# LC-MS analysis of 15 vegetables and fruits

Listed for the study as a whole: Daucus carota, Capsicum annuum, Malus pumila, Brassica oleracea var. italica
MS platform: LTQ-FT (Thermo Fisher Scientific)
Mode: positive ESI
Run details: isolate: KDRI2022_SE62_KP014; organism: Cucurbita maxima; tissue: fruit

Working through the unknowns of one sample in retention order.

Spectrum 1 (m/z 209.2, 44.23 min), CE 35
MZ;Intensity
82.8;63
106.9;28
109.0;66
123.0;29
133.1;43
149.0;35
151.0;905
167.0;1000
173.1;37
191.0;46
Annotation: Best ion formula, uncertain: C13H21O2+. This spectrum alone may not be enough to confirm it.

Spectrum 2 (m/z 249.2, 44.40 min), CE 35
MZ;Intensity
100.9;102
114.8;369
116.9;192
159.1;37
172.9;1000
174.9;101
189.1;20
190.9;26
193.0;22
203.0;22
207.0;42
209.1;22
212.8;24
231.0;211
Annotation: Best ion formula, uncertain: C13H29O4+. This spectrum alone may not be enough to confirm it.

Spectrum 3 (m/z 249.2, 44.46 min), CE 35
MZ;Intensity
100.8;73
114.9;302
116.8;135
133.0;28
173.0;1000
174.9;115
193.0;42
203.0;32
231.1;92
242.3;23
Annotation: Best ion formula, uncertain: C13H29O4+. This spectrum alone may not be enough to confirm it.

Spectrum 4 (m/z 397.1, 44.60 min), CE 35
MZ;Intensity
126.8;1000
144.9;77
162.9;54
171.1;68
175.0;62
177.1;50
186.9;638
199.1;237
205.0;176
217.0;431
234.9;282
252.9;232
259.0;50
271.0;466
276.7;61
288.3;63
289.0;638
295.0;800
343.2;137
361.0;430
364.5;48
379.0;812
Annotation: Best ion formula, uncertain: C19H25O9+. This spectrum alone may not be enough to confirm it.

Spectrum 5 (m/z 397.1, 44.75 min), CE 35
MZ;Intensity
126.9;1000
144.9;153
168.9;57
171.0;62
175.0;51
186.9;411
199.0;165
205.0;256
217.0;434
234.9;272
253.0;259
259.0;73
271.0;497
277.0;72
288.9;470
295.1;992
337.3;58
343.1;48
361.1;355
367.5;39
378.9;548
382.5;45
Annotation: Best ion formula, uncertain: C19H25O9+. This spectrum alone may not be enough to confirm it.

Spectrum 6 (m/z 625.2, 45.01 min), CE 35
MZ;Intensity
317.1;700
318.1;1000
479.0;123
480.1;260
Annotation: Best ion formula, uncertain: C28H33O16+. This spectrum alone may not be enough to confirm it. Confidence 0.82.

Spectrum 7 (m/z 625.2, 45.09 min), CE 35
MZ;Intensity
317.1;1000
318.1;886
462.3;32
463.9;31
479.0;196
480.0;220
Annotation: Best ion formula, uncertain: C28H33O16+. This spectrum alone may not be enough to confirm it. Confidence 0.79.

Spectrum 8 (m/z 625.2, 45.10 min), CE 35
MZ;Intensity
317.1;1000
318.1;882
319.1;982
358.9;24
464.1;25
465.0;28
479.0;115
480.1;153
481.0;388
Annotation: Best ion formula, uncertain: C28H33O16+. This spectrum alone may not be enough to confirm it. Confidence 0.80.

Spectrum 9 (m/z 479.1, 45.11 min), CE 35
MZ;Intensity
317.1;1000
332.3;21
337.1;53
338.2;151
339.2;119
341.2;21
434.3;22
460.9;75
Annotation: Best ion formula, uncertain: C22H23O12+. This spectrum alone may not be enough to confirm it.

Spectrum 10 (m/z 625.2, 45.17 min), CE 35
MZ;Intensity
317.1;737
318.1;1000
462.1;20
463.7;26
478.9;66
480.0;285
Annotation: Best ion formula, uncertain: C28H33O16+. This spectrum alone may not be enough to confirm it. Confidence 0.81.

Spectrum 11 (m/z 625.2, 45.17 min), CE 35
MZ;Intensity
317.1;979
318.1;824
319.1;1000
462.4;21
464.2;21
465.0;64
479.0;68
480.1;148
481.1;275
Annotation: Best ion formula, uncertain: C28H33O16+. This spectrum alone may not be enough to confirm it. Confidence 0.84.

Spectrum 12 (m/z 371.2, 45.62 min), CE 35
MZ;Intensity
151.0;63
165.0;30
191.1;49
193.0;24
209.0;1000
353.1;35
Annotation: Best ion formula, uncertain: C19H31O7+. This spectrum alone may not be enough to confirm it.

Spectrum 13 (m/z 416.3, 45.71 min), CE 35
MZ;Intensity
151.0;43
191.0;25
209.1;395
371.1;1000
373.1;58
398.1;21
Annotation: Best ion formula, uncertain: C21H38NO7+. This spectrum alone may not be enough to confirm it.

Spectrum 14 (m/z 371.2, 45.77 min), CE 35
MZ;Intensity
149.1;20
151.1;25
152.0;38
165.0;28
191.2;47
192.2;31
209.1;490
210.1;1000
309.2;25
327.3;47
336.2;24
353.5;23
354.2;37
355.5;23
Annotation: Best ion formula, uncertain: C19H31O7+. This spectrum alone may not be enough to confirm it.

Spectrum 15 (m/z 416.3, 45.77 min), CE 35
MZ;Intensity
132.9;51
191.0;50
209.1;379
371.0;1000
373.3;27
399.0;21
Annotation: Best ion formula, uncertain: C21H38NO7+. This spectrum alone may not be enough to confirm it.

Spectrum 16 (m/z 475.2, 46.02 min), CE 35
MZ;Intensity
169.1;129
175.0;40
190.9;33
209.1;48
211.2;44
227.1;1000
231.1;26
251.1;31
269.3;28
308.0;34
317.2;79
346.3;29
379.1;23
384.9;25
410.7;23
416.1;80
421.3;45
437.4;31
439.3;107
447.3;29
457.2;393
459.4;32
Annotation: Best ion formula, uncertain: C22H35O11+. This spectrum alone may not be enough to confirm it.

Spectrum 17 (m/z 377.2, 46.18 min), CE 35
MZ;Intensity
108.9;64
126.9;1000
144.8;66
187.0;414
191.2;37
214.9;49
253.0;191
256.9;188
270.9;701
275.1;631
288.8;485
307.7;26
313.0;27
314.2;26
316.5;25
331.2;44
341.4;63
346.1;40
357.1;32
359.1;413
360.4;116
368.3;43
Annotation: Best ion formula, uncertain: C18H25N4O5+. This spectrum alone may not be enough to confirm it.

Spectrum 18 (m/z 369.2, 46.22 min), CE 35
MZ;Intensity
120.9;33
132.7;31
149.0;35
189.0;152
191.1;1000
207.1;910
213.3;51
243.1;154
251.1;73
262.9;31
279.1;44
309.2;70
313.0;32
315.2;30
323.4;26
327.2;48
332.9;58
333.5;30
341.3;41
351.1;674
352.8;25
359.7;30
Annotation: Best ion formula, uncertain: C19H29O7+. This spectrum alone may not be enough to confirm it.

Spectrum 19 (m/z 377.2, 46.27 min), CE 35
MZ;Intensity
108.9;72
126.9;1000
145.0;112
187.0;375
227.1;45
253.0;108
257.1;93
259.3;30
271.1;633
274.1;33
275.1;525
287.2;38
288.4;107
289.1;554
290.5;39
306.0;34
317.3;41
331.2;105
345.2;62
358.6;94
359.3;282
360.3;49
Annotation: Best ion formula, uncertain: C17H29O9+. This spectrum alone may not be enough to confirm it.

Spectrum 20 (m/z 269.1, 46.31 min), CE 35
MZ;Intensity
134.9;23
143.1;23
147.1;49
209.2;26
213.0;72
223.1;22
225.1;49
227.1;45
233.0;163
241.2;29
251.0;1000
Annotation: Best ion formula, uncertain: C12H22NaO5+. This spectrum alone may not be enough to confirm it.

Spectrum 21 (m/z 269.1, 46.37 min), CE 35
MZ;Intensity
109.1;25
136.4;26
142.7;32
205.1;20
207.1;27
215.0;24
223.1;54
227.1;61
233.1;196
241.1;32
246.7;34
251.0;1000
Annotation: Best ion formula, uncertain: C14H21O5+. This spectrum alone may not be enough to confirm it.

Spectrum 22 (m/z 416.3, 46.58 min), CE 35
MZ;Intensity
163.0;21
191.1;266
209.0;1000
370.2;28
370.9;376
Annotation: Best ion formula, uncertain: C21H38NO7+. This spectrum alone may not be enough to confirm it.
